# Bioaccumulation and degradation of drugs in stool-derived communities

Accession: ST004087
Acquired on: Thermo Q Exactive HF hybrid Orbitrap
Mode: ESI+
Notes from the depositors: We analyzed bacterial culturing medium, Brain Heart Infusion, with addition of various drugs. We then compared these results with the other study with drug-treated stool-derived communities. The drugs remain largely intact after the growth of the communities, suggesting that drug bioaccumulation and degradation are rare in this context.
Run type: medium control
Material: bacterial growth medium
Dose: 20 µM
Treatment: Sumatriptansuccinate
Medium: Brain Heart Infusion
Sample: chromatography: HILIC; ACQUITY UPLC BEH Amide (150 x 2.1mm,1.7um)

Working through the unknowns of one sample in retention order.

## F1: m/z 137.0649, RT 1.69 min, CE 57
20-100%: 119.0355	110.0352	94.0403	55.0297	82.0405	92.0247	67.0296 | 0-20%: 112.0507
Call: Tentative composition C5H6N5+. The selected precursor is its M+1 isotope peak. The spectrum may be mixed.

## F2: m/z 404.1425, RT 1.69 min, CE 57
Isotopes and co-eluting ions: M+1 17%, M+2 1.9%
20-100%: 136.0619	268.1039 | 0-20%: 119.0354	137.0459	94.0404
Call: Small ions: 137.0459 C5H5N4O+, 136.0619 C5H6N5+, 119.0354 C5H3N4+. Possible markers: 136.0619 (protonated adenine). Formula candidates: C14H22N5O9+ (score 0.09, explains 100%). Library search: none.

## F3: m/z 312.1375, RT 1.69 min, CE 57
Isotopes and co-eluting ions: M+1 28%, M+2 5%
20-100%: 157.0887 [C11H11N+•]	156.0809 [C11H10N+]	251.0849 [C12H15N2O2S+ (piece *CCc1c[nH]c2ccc(CS(=O)(=O)NC)cc12)]	312.1371 [precursor] | 0-20%: 130.0654 [C9H8N+ indolylmethyl (quinolinium)]	195.1131 [C10H15N2O2+]	129.0699 [C10H9+]	139.1226 [C8H15N2+]	128.0622	115.0544 [C9H7+]	136.0618	167.1183	144.0805	142.0653	154.0652	146.0602	96.0807	83.0608	122.0968
Call: [M+H]+ of C14H21N3O3S, probably CNS(=O)(=O)Cc1ccc2[nH]cc(CC[N+](C)(C)[O-])c2c1.
Possible structures for C14H21N3O3S [M+H]+ (probability): CNS(=O)(=O)Cc1ccc2[nH]cc(CC[N+](C)(C)[O-])c2c1, p=78% | something else, p=22%

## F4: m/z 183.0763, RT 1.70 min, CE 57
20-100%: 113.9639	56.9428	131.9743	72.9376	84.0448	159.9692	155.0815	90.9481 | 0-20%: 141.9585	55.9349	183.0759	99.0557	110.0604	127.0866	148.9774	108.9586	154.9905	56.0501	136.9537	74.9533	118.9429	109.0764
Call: Ion formula C8H11N2O3+; adduct and structure open. This ion alone may not settle the call. Some main peaks are unassigned, so the spectrum may be mixed. The spectrum may be mixed.

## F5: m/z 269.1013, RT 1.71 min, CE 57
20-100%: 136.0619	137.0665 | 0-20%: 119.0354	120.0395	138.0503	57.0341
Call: Small ions: 136.0619 C5H6N5+, 119.0354 C5H3N4+. Possible markers: 136.0619 (protonated adenine). No formula scored well. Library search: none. The spectrum may be mixed.

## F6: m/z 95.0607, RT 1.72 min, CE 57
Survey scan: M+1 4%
20-100%: 95.0607 [precursor] | 0-20%: 80.0374 [C4H4N2+•]	68.0500 [C4H6N+ loss of HCN]	54.0345 [C3H4N+ loss of C2H3N]	69.0453 [C3H5N2+ loss of C2H2]
Call: Ion C5H7N2+, likely [M+H]+ of C5H6N2; structure open.
Possible structures for C5H6N2 [M+H]+ (probability): 2-methylpyrazine, Cc1cnccn1, p=30% | something else, p=70%

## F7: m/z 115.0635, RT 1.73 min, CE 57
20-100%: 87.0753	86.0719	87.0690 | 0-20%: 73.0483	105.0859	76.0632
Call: No formula scored well. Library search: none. The spectrum may be mixed.

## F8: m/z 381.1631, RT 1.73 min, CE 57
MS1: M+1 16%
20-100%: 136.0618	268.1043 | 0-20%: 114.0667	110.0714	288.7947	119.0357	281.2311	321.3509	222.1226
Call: Small ions: 136.0618 C5H6N5+, 119.0357 C5H3N4+, 114.0667 C4H8N3O+, 110.0714 C5H8N3+. Possible markers: 136.0618 (protonated adenine). No formula scored well. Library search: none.

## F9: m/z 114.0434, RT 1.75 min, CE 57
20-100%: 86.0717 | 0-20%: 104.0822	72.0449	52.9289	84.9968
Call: Small ions: 72.0449 C3H6NO+. No formula scored well. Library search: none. The spectrum may be mixed.

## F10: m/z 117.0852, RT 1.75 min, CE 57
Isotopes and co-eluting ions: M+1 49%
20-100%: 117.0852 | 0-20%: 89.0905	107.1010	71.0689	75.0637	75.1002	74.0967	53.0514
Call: Precursor loses CO to 89.0905. No formula scored well. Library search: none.

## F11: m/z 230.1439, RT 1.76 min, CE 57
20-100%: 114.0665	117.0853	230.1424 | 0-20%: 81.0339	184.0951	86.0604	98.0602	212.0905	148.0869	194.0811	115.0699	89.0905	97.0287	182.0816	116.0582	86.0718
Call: No formula scored well. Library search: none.

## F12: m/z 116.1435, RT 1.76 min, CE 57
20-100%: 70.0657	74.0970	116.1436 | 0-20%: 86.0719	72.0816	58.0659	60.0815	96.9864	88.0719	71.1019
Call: Ion C7H18N+, likely [M+H]+ of C7H17N; structure open. The spectrum may be mixed.

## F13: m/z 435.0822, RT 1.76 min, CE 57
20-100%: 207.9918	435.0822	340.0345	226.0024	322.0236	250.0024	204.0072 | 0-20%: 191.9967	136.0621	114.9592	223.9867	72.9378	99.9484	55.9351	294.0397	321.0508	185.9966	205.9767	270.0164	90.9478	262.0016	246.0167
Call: Probably not a sample metabolite as such: iron adduct ion, FeC15H25NO10+.

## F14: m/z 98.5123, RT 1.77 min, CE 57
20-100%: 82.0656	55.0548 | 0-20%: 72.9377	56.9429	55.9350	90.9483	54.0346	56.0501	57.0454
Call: No formula scored well. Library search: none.

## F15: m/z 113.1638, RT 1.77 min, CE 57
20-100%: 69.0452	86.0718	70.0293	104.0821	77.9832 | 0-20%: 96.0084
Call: No formula scored well. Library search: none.

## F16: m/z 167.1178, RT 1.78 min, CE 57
20-100%: 167.1183 [precursor]	81.0452 [C4H5N2+ loss of C5H10O]	139.0979	122.0715	137.1074 [C8H13N2+ loss of CH2O] | 0-20%: 149.1074 [C9H13N2+ loss of H2O]	54.0344 [C3H4N+]	135.0919 [C8H11N2+ loss of CH4O]	136.0996	95.0606 [C5H7N2+ loss of C4H8O]	108.0687	122.0839	107.0607 [C6H7N2+ loss of C3H8O]	121.0761 [C7H9N2+ loss of C2H6O]	121.0847	109.0763 [C6H9N2+ loss of C3H6O]	80.0499	123.0920	140.0823	94.0655	125.0907
Call: Ion C9H15N2O+, likely [M+H]+ of C9H14N2O; structure open.

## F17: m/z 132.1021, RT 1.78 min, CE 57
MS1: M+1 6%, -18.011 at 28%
20-100%: 86.0968 [C5H12N+ loss of CH2O2] | 0-20%: 69.0703 [C5H9+ loss of CH5NO2]
Call: Ion C6H14NO2+, likely [M+H]+ of C6H13NO2; structure open. Likely class: Carboxylic acids and derivatives.
Possible structures for C6H13NO2 [M+H]+ (probability): Leucine, CC(C)CC(N)C(=O)O, p=34% | Isoleucine, CCC(C)C(N)C(=O)O, p=9% | Norleucine, CCCCC(N)C(=O)O, p=4% | something else, p=53%

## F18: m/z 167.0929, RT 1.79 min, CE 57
20-100%: 81.0452 [C4H5N2+ loss of C3H6N2O]	167.0932 [precursor]	139.0979 [C6H11N4+ loss of CO]	122.0715 [C6H8N3+ loss of CH3NO] | 0-20%: 137.1074	54.0344 [C3H4N+]	149.1073	135.0918	136.0996	95.0607 [C5H7N2+ loss of C2H4N2O]	108.0684	107.0607 [C6H7N2+ loss of CH4N2O]	121.0849	140.0815	121.0757
Call: [M+H]+ of C7H10N4O; best candidate, uncertain: 4-amino-5-formamidomethyl-2-methylpyrimidine, Cc1ncc(CNC=O)c(N)n1.
Possible structures for C7H10N4O [M+H]+ (probability): 4-amino-5-formamidomethyl-2-methylpyrimidine, Cc1ncc(CNC=O)c(N)n1, p=65% | something else, p=35%

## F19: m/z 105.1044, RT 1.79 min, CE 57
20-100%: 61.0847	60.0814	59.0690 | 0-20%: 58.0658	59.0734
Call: Small ions: 60.0814 C3H10N+, 58.0658 C3H8N+. No formula scored well. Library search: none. The spectrum may be mixed.

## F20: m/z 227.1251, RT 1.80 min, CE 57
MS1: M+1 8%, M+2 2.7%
20-100%: 114.0665 [C4H8N3O+] | 0-20%: 86.0717
Call: Ion formula C8H15N6O2+; adduct and structure open.

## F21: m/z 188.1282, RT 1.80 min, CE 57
20-100%: 142.1227 [C8H16NO+ loss of CH2O2] | 0-20%: 86.0604 [C4H8NO+]	100.0760 [C5H10NO+ loss of C4H8O2]	188.1294 [precursor]	74.0606 [C3H8NO+]	82.0655 [C5H8N+]	70.0656 [C4H8N+]	69.0705 [C5H9+]	58.0657	56.0500	68.0499
Call: [M+H]+ of C9H17NO3; probably 4-methyl-2-(2-oxopropylamino)pentanoic acid, CC(=O)CNC(CC(C)C)C(=O)O or a near isomer. Likely class: Carboxylic acids and derivatives.
Possible structures for C9H17NO3 [M+H]+ (probability): 4-methyl-2-(2-oxopropylamino)pentanoic acid, CC(=O)CNC(CC(C)C)C(=O)O, p=75% | CC(C)CC(NC(C)C=O)C(=O)O, p=6% | something else, p=19%

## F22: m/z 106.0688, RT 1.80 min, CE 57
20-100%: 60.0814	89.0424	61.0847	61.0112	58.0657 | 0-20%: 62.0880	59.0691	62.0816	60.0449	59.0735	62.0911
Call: Precursor loses NH3 to 89.0424. Small ions: 60.0814 C3H10N+, 58.0657 C3H8N+. No formula scored well. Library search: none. The spectrum may be mixed.
